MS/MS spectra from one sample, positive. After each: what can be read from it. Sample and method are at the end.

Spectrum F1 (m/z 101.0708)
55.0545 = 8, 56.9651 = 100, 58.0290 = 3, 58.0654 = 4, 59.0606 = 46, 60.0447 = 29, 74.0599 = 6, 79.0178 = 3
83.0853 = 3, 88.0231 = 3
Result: Composition C4H9N2O+; not identified further. Much of the strong signal is not assigned to this ion. Elutes at 884 s.

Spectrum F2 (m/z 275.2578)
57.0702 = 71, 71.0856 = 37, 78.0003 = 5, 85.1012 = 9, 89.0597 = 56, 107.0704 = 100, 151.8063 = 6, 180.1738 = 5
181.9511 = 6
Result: [M+H]+ of C16H34O3; probably 2-(2-dodecoxyethoxy)ethanol, CCCCCCCCCCCCOCCOCCO or a near isomer. Elutes at 886 s.
Peak assignments: 107.0704 = C4H11O3+ loss of C12H24; 85.1012 = C6H13+ loss of C10H22O3; 71.0856 = C5H11+; 57.0702 = C4H9+
Possible structures for C16H34O3 [M+H]+ (probability): 2-(2-dodecoxyethoxy)ethanol, CCCCCCCCCCCCOCCOCCO, p=0.76; not listed, p=0.24

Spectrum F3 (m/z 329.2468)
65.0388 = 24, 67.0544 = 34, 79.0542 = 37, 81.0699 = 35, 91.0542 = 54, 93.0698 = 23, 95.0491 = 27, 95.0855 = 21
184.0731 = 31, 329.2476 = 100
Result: By mass alone: 95.0855 C7H11+, 95.0491 C6H7O+, 93.0698 C7H9+, 91.0542 C7H7+, 81.0699 C6H9+, 79.0542 C6H7+, 67.0544 C5H7+, 65.0388 C5H5+. Elutes at 885 s.

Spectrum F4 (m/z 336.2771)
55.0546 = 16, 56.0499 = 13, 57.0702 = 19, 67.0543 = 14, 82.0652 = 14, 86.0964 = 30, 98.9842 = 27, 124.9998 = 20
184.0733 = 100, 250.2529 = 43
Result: By mass alone: 86.0964 C5H12N+, 82.0652 C5H8N+, 67.0543 C5H7+, 57.0702 C4H9+, 56.0499 C3H6N+, 55.0546 C4H7+. Elutes at 889 s.

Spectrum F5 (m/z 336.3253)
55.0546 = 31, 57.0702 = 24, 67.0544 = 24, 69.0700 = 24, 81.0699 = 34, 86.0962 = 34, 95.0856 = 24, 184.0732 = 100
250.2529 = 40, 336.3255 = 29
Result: By mass alone: 95.0856 C7H11+, 86.0962 C5H12N+, 81.0699 C6H9+, 69.0700 C5H9+, 67.0544 C5H7+, 57.0702 C4H9+, 55.0546 C4H7+. Elutes at 885 s.

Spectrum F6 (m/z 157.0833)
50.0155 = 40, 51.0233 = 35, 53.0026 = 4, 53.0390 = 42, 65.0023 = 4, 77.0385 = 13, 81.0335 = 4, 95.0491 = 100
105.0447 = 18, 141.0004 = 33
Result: Candidate ion formulas, none certain: C6H14NaO3+ 0.12. Elutes at 888 s.

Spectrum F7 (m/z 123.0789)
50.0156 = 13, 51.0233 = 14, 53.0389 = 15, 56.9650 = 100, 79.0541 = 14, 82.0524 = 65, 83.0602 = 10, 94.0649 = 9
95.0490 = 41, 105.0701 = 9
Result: By mass alone: 105.0701 C8H9+, 95.0490 C6H7O+, 94.0649 C6H8N+, 83.0602 C4H7N2+, 79.0541 C6H7+, 53.0389 C4H5+, 51.0233 C4H3+. Elutes at 889 s.

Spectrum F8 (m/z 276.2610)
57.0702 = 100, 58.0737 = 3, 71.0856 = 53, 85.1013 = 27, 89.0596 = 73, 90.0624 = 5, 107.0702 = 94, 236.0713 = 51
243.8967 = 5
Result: [M+H]+ of C16H34O3; probably 2-(2-dodecoxyethoxy)ethanol, CCCCCCCCCCCCOCCOCCO or a near isomer. The selected precursor is its M+1 isotope peak. Elutes at 888 s.

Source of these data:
Sample origin: Homo sapiens
MS platform: Q Exactive
Study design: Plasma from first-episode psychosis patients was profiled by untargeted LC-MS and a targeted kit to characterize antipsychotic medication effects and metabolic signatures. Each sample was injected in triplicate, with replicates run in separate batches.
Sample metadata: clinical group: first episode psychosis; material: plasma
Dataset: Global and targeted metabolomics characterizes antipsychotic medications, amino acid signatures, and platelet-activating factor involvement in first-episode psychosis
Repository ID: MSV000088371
